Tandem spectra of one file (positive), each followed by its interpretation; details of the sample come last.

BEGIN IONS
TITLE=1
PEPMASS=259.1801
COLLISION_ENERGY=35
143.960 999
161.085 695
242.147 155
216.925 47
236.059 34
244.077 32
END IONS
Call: The ion is C16H23N2O+. This scan alone may not settle the call. Much of the strong signal is not assigned to this ion. Elutes at 4421 s.

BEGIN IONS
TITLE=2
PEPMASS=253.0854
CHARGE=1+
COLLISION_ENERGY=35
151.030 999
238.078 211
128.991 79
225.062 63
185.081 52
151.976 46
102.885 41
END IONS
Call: The ion is C16H13O3+. This scan alone may not settle the call. Much of the strong signal is not assigned to this ion. Elutes at 4423 s.

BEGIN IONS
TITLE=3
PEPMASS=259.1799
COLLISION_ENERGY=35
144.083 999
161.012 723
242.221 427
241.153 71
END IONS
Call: The ion is C16H23N2O+. This scan alone may not settle the call. Much of the strong signal is not assigned to this ion. Elutes at 4424 s.

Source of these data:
Listed for the study as a whole: Petroselinum crispum, blank sample
Instrument: LTQ-FT (Thermo Fisher Scientific)
Sample metadata: tissue: shoot; treatment: greenhouse grown, 34S labeled; cultivar: Paramount; organism: Petroselinum crispum
Data set: LC-MS analysis of parsley
